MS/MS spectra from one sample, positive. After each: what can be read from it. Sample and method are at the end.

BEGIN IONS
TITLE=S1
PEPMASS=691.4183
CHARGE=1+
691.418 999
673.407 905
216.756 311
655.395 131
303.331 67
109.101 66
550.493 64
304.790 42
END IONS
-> Best ion formula, uncertain: C40H60NaO8+. Retention time: 603 s.

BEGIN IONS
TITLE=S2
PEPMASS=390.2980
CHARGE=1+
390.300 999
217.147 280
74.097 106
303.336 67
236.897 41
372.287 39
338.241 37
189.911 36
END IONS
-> Small ions: 74.097 C4H12N+. Formula: undetermined. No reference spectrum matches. Retention time: 612 s.

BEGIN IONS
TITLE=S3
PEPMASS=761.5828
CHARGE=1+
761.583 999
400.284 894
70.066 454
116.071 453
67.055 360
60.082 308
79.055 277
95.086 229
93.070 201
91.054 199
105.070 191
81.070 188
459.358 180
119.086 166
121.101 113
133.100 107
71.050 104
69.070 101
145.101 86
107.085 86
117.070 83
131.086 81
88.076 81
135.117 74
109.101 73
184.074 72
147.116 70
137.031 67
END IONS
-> Small ions: 131.086 C10H11+, 121.101 C9H13+, 119.086 C9H11+, 117.070 C9H9+, 116.071 C5H10NO2+, 109.101 C8H13+, 107.085 C8H11+, 105.070 C8H9+, 95.086 C7H11+, 93.070 C7H9+, 91.054 C7H7+, 88.076 C4H10NO+, 81.070 C6H9+, 71.050 C4H7O+, 70.066 C4H8N+, 69.070 C5H9+, 67.055 C5H7+. Commonly read as 91.054 (benzyl or tropylium), 70.066 (proline immonium), though other structures fit. Formula: undetermined. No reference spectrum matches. Retention time: 621 s.

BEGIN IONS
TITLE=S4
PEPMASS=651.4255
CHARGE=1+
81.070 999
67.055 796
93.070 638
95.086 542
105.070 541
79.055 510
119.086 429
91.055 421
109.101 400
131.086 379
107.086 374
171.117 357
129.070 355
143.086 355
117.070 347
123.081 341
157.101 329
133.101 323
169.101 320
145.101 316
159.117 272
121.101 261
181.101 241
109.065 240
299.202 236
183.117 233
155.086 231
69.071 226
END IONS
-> Candidate ion formulas, none certain: C40H59O7+, score 0.82. If right, neutral C40H58O7, [M+H]+. If C40H59O7+: fragments: 299.202 C20H27O2+, 183.117 C14H15+, 181.101 C14H13+, 171.117 C13H15+, 169.101 C13H13+, 159.117 C12H15+, 157.101 C12H13+, 155.086 C12H11+, 145.101 C11H13+, 143.086 C11H11+, 133.101 C10H13+, 131.086 C10H11+, 129.070 C10H9+, 123.081 C8H11O+, 121.101 C9H13+, 119.086 C9H11+, 117.070 C9H9+, 109.101 C8H13+, 109.065 C7H9O+, 107.086 C8H11+, 105.070 C8H9+, 95.086 C7H11+, 93.070 C7H9+, 91.055 C7H7+, 81.070 C6H9+, 79.055 C6H7+, 69.071 C5H9+, 67.055 C5H7+. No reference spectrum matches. Retention time: 625 s.

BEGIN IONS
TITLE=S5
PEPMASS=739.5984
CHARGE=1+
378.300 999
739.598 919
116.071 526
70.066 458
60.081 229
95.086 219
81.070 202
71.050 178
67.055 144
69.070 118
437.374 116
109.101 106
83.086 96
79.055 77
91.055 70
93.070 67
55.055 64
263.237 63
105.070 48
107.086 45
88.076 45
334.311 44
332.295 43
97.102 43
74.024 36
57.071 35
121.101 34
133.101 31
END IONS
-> Small ions: 116.071 C5H10NO2+, 109.101 C8H13+, 95.086 C7H11+, 93.070 C7H9+, 91.055 C7H7+, 83.086 C6H11+, 81.070 C6H9+, 79.055 C6H7+, 71.050 C4H7O+, 70.066 C4H8N+, 69.070 C5H9+, 67.055 C5H7+, 60.081 C3H10N+. Commonly read as 70.066 (proline immonium), though other structures fit. Formula: undetermined. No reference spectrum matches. Retention time: 636 s.

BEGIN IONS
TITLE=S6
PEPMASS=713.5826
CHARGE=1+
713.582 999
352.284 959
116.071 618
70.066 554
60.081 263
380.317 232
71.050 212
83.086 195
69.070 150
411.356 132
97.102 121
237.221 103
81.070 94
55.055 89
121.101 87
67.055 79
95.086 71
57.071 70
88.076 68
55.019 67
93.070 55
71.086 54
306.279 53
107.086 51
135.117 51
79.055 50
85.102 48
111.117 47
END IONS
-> Small ions: 135.117 C10H15+, 121.101 C9H13+, 116.071 C5H10NO2+, 107.086 C8H11+, 97.102 C7H13+, 95.086 C7H11+, 93.070 C7H9+, 88.076 C4H10NO+, 85.102 C6H13+, 83.086 C6H11+, 81.070 C6H9+, 79.055 C6H7+, 71.086 C5H11+, 71.050 C4H7O+, 70.066 C4H8N+, 69.070 C5H9+, 67.055 C5H7+, 60.081 C3H10N+, 57.071 C4H9+, 55.055 C4H7+. Commonly read as 70.066 (proline immonium), though other structures fit. Formula: undetermined. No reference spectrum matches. Retention time: 637 s.

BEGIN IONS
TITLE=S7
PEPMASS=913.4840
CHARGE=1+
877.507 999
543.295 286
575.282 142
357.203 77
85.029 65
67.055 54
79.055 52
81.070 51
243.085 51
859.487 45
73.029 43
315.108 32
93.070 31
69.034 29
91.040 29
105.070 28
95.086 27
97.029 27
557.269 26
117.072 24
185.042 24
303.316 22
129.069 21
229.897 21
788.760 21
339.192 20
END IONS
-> Small ions: 85.029 C4H5O2+, 81.070 C6H9+, 79.055 C6H7+. Formula: undetermined. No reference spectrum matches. Retention time: 642 s.

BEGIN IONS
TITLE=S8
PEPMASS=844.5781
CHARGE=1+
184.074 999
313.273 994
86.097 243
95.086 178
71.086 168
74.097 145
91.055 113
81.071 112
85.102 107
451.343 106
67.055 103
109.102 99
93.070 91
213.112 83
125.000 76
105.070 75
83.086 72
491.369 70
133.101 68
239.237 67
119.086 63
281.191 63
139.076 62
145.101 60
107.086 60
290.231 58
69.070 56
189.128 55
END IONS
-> Small ions: 145.101 C11H13+, 139.076 C8H11O2+, 133.101 C10H13+, 119.086 C9H11+, 109.102 C8H13+, 107.086 C8H11+, 105.070 C8H9+, 95.086 C7H11+, 93.070 C7H9+, 91.055 C7H7+, 86.097 C5H12N+, 85.102 C6H13+, 81.071 C6H9+, 74.097 C4H12N+, 71.086 C5H11+, 69.070 C5H9+. Formula: undetermined. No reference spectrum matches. Retention time: 650 s.

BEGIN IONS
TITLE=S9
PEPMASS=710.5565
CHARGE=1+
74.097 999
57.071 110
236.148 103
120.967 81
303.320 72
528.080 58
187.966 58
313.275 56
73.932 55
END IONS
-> Best ion formula, uncertain: C41H76NO8+. Retention time: 651 s.
Assigned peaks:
- 313.275 = C19H37O3+
- 57.071 = C4H9+

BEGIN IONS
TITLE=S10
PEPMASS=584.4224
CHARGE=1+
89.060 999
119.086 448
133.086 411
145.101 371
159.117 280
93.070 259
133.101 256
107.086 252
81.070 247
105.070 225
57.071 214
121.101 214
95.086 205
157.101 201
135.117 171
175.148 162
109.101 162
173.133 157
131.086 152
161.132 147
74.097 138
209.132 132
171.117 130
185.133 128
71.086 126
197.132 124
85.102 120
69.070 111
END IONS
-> Small ions: 173.133 C13H17+, 171.117 C13H15+, 157.101 C12H13+, 145.101 C11H13+, 135.117 C10H15+, 133.101 C10H13+, 133.086 C6H13O3+, 131.086 C10H11+, 121.101 C9H13+, 119.086 C9H11+, 109.101 C8H13+, 107.086 C8H11+, 105.070 C8H9+, 95.086 C7H11+, 93.070 C7H9+, 89.060 C4H9O2+, 85.102 C6H13+, 81.070 C6H9+, 74.097 C4H12N+, 71.086 C5H11+, 69.070 C5H9+, 57.071 C4H9+. Commonly read as 133.086 (polyethylene glycol unit), 89.060 (polyethylene glycol unit), though other structures fit. Formula: undetermined. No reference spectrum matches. Retention time: 655 s.

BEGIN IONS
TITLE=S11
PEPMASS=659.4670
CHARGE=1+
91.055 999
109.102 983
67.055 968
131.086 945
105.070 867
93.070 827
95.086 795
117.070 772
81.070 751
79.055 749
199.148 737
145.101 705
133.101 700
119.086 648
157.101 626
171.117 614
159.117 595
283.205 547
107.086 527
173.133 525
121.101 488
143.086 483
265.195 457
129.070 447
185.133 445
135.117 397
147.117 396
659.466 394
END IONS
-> Small ions: 173.133 C13H17+, 159.117 C12H15+, 157.101 C12H13+, 147.117 C11H15+, 145.101 C11H13+, 143.086 C11H11+, 135.117 C10H15+, 133.101 C10H13+, 131.086 C10H11+, 129.070 C10H9+, 121.101 C9H13+, 119.086 C9H11+, 117.070 C9H9+, 109.102 C8H13+, 107.086 C8H11+, 105.070 C8H9+, 95.086 C7H11+, 93.070 C7H9+, 91.055 C7H7+, 81.070 C6H9+, 79.055 C6H7+, 67.055 C5H7+. Commonly read as 91.055 (benzyl or tropylium), though other structures fit. Formula: undetermined. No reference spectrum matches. Retention time: 658 s.

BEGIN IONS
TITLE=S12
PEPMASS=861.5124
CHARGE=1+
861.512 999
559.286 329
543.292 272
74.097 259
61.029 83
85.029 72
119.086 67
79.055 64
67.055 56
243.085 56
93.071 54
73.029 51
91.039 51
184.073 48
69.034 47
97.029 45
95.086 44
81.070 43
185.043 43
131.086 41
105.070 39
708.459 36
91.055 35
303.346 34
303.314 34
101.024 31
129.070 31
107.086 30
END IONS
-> Small ions: 131.086 C10H11+, 129.070 C10H9+, 119.086 C9H11+, 107.086 C8H11+, 105.070 C8H9+, 101.024 C4H5O3+, 97.029 C5H5O2+, 95.086 C7H11+, 93.071 C7H9+, 91.055 C7H7+, 91.039 C3H7O3+, 85.029 C4H5O2+, 81.070 C6H9+, 79.055 C6H7+, 74.097 C4H12N+, 73.029 C3H5O2+, 69.034 C4H5O+, 67.055 C5H7+, 61.029 C2H5O2+. Formula: undetermined. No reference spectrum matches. Retention time: 658 s.

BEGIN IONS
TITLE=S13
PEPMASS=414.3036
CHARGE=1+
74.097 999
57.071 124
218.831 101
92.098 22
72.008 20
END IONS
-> Best ion formula, uncertain: C23H44NO3S+. Retention time: 661 s.
Assigned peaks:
- 74.097 = C4H12N+
- 57.071 = C4H9+

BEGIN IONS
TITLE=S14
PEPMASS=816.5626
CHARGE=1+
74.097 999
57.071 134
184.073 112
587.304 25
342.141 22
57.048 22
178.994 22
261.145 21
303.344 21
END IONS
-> Small ions: 74.097 C4H12N+, 57.071 C4H9+. Formula: undetermined. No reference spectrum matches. Retention time: 663 s.

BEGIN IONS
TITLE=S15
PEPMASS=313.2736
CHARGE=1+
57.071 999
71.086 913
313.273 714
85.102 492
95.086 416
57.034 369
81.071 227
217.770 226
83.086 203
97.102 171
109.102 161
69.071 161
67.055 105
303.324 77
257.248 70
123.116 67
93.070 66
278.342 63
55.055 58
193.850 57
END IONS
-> Probably MG 16:0, C19H38O4, as [M+H-H2O]+. Retention time: 672 s.
Assigned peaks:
- 313.273 = C19H37O3+ (precursor)
- 257.248 = C16H33O2+
- 123.116 = C9H15+
- 109.102 = C8H13+
- 97.102 = C7H13+
- 95.086 = C7H11+
- 93.070 = C7H9+
- 85.102 = C6H13+
- 83.086 = C6H11+
- 81.071 = C6H9+
- 71.086 = C5H11+
- 69.071 = C5H9+
- 67.055 = C5H7+
- 57.071 = C4H9+
- 57.034 = C3H5O+
- 55.055 = C4H7+

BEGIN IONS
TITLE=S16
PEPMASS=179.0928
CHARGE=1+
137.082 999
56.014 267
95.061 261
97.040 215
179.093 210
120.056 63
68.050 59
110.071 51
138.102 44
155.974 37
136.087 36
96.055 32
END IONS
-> Best ion formula, uncertain: C8H11N4O+. Retention time: 673 s.
Assigned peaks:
- 179.093 = C8H11N4O+ (precursor)
- 137.082 = C6H9N4+
- 120.056 = C6H6N3+
- 110.071 = C5H8N3+
- 97.040 = C4H5N2O+
- 95.061 = C5H7N2+
- 68.050 = C4H6N+
- 56.014 = C2H2NO+

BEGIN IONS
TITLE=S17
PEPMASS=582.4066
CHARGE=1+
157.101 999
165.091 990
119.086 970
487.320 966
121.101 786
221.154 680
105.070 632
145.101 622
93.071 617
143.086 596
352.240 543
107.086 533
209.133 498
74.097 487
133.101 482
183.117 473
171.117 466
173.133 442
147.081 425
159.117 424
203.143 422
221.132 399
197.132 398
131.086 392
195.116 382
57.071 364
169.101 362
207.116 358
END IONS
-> Small ions: 173.133 C13H17+, 169.101 C13H13+, 159.117 C12H15+, 157.101 C12H13+, 147.081 C10H11O+, 143.086 C11H11+, 133.101 C10H13+, 131.086 C10H11+, 121.101 C9H13+, 119.086 C9H11+, 107.086 C8H11+, 105.070 C8H9+, 93.071 C7H9+, 74.097 C4H12N+. Formula: undetermined. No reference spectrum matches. Retention time: 674 s.

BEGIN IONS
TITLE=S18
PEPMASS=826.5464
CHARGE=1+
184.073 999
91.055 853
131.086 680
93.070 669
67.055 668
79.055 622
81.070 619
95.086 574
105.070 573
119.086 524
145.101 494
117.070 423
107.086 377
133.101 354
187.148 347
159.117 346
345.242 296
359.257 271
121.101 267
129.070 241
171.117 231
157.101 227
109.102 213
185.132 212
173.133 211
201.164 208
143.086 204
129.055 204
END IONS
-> Small ions: 173.133 C13H17+, 171.117 C13H15+, 159.117 C12H15+, 157.101 C12H13+, 145.101 C11H13+, 143.086 C11H11+, 133.101 C10H13+, 131.086 C10H11+, 129.070 C10H9+, 129.055 C6H9O3+, 121.101 C9H13+, 119.086 C9H11+, 117.070 C9H9+, 109.102 C8H13+, 107.086 C8H11+, 105.070 C8H9+, 95.086 C7H11+, 93.070 C7H9+, 91.055 C7H7+, 81.070 C6H9+, 79.055 C6H7+, 67.055 C5H7+. Commonly read as 91.055 (benzyl or tropylium), though other structures fit. Formula: undetermined. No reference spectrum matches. Retention time: 677 s.

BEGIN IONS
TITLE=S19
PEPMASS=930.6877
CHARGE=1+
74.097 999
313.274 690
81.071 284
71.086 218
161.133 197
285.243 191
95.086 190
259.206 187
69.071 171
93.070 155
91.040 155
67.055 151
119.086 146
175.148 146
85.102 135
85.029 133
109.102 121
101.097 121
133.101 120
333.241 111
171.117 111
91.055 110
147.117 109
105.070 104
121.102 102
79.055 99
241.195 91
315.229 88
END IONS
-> Small ions: 171.117 C13H15+, 161.133 C12H17+, 147.117 C11H15+, 133.101 C10H13+, 121.102 C9H13+, 119.086 C9H11+, 109.102 C8H13+, 105.070 C8H9+, 101.097 C6H13O+, 95.086 C7H11+, 93.070 C7H9+, 91.055 C7H7+, 91.040 C3H7O3+, 85.102 C6H13+, 85.029 C4H5O2+, 79.055 C6H7+, 74.097 C4H12N+, 71.086 C5H11+, 69.071 C5H9+. Formula: undetermined. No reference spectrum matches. Retention time: 699 s.

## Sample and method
Source given for the study: environmental samples
Mass spectrometer: Q Exactive HF
Preparation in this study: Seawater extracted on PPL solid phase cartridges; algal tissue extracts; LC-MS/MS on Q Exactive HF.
Material: algal tissue extract
Setting: kelp forest site 1
Data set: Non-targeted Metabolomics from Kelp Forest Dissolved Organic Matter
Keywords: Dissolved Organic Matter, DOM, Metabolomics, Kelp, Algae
